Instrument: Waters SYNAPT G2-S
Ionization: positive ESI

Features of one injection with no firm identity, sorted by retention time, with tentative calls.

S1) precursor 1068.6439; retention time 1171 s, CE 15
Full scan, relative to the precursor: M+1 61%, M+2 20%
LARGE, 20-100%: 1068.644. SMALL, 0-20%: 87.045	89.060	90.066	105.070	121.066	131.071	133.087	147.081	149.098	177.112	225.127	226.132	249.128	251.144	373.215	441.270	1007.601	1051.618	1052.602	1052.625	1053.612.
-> Mass differences fit NH3 to 1051.618. Fragments with one fitting formula: 89.060 C4H9O2+, 87.045 C4H7O2+.

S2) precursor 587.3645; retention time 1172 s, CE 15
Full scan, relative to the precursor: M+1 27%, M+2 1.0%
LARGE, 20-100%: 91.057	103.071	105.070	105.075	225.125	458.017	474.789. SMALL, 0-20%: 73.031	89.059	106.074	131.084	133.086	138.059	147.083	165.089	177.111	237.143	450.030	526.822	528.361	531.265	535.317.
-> Likely multiply charged ion. Another ion of the same compound would help confirm this. Confidence 0.90.

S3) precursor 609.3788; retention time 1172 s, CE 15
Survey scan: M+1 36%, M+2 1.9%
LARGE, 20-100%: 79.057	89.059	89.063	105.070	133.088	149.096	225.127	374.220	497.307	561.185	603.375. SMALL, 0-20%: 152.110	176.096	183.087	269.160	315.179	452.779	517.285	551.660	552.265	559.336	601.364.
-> Likely multiply charged ion. Another ion of the same compound would help confirm this. Confidence 0.90.

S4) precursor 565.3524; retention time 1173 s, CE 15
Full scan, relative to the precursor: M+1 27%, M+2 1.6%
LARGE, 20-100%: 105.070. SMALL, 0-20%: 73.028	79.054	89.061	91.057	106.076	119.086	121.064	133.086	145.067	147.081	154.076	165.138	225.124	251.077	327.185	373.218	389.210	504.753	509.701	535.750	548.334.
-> Likely multiply charged ion. Another ion of the same compound would help confirm this. Confidence 0.90.

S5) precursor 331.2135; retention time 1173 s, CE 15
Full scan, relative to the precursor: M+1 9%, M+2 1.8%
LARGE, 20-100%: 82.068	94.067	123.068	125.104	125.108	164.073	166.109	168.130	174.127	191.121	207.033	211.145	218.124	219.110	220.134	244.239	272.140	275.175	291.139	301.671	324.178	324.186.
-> The ion at 166.109 would be the monomer if this is a proton-bound dimer. Mass differences fit C3H9N to 272.140. Fragments with one fitting formula: 125.108 C7H13N2+.

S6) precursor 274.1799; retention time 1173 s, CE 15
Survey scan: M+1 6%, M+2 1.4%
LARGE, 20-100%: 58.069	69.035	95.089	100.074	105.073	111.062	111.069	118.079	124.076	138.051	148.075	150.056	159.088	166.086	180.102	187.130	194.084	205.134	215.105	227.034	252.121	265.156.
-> Mass differences fit C3H9N to 215.105. Fragments with one fitting formula: 69.035 C4H5O+.

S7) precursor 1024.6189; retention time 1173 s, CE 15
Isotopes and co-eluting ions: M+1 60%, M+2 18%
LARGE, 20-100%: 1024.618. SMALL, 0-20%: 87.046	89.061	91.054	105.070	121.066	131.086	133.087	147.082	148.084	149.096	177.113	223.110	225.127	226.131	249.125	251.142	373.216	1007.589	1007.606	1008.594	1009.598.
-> Mass differences fit NH3 to 1007.589. Fragments with one fitting formula: 89.061 C4H9O2+.

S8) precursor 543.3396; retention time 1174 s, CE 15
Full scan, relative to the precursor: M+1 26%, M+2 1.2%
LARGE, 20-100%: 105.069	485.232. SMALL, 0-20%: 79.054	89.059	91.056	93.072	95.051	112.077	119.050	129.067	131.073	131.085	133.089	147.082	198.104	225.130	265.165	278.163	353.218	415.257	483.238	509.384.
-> Likely multiply charged ion. Another ion of the same compound would help confirm this. Confidence 0.90.

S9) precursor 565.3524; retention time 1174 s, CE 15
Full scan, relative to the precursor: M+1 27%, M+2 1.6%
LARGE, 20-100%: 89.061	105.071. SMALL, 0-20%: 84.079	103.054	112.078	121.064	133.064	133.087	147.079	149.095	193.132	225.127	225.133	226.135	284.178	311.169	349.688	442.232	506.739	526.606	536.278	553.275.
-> Likely multiply charged ion. Another ion of the same compound would help confirm this. Confidence 0.90.

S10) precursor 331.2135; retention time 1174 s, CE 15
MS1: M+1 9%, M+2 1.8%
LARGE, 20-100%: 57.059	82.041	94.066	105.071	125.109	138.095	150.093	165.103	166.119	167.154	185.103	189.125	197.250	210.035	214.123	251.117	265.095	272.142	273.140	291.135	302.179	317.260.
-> Mass differences fit C3H9N to 272.142. Fragments with one fitting formula: 167.154 C10H19N2+, 94.066 C6H8N+.

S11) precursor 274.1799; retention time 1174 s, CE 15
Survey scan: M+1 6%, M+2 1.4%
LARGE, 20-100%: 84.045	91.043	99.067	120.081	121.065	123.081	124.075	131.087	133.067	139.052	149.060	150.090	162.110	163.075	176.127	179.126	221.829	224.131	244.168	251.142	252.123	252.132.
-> Mass differences fit CH2O to 244.168. Tentative formulas, best first: C17H24NO2+ 0.69. Top candidate: [M+H]+ of C17H23NO2. Under C17H24NO2+: peaks explained: 244.168 C16H22NO+, 163.075 C10H11O2+, 150.090 C9H12NO+, 149.060 C9H9O2+, 139.052 C11H7+, 131.087 C10H11+, 124.075 C7H10NO+, 123.081 C8H11O+, 121.065 C8H9O+, 120.081 C8H10N+, 84.045 C4H6NO+.

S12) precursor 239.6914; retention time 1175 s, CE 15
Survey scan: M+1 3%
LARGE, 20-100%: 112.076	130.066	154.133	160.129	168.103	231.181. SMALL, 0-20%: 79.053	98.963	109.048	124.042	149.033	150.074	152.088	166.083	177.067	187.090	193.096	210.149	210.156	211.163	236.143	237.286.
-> Unassigned.

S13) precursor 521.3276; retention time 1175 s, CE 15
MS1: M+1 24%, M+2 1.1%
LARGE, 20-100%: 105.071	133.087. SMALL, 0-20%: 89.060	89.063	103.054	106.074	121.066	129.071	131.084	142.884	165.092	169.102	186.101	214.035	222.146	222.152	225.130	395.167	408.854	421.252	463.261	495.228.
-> Likely multiply charged ion. Another ion of the same compound would help confirm this. Confidence 0.90.

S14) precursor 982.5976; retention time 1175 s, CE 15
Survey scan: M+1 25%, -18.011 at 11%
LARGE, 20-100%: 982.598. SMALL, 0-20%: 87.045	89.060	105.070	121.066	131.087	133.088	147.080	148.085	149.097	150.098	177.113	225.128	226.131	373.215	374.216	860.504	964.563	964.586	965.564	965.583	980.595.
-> Mass differences fit H2O to 964.586. Fragments with one fitting formula: 89.060 C4H9O2+, 87.045 C4H7O2+.

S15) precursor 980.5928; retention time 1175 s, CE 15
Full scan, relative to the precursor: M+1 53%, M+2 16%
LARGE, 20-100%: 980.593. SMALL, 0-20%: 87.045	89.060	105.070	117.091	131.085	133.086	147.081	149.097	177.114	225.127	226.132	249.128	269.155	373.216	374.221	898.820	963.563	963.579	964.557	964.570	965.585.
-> Mass differences fit NH3 to 963.563. Fragments with one fitting formula: 89.060 C4H9O2+, 87.045 C4H7O2+.

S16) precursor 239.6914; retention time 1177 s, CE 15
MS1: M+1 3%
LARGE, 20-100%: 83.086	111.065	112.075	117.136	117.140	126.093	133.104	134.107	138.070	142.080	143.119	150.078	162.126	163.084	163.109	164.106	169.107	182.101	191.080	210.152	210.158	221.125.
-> Not annotated.

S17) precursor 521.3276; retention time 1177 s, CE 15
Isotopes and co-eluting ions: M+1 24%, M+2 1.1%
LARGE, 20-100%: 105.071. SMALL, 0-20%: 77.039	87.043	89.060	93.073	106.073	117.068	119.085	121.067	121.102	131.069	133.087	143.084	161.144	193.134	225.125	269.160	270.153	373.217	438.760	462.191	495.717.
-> Likely multiply charged ion. Another ion of the same compound would help confirm this. Confidence 0.90.

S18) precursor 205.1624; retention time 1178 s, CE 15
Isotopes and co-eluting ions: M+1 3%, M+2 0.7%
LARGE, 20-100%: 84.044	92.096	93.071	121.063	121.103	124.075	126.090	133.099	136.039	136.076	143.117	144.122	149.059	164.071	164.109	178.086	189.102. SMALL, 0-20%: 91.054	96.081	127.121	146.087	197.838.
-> Fragments with one fitting formula: 127.121 C7H15N2+, 121.103 C9H13+.

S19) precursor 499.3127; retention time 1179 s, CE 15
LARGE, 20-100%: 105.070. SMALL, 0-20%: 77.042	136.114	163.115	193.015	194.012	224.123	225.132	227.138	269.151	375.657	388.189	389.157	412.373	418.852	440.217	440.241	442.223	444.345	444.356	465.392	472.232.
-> Likely multiply charged ion. Another ion of the same compound would help confirm this. Confidence 0.90. The spectrum may be mixed.

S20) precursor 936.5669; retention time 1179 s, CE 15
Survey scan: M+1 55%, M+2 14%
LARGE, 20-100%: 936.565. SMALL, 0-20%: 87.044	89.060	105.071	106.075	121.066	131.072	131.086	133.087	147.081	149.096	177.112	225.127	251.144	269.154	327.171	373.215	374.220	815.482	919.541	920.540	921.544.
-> Mass differences fit NH3 to 919.541. Fragments with one fitting formula: 89.060 C4H9O2+, 87.044 C4H7O2+.

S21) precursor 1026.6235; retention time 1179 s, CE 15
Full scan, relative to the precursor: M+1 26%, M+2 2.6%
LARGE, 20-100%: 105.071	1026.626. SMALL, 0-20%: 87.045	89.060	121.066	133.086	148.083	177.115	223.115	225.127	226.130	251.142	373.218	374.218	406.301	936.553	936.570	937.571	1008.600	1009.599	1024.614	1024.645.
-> Mass differences fit NH3 to 1009.599. Fragments with one fitting formula: 89.060 C4H9O2+, 87.045 C4H7O2+.

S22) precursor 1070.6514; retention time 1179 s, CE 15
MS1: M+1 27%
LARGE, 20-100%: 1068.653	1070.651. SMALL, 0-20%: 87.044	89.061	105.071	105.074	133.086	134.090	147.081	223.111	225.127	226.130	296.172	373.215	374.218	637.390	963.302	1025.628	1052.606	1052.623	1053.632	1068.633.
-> Mass differences fit CH3NO to 1025.628. Fragments with one fitting formula: 89.061 C4H9O2+, 87.044 C4H7O2+.
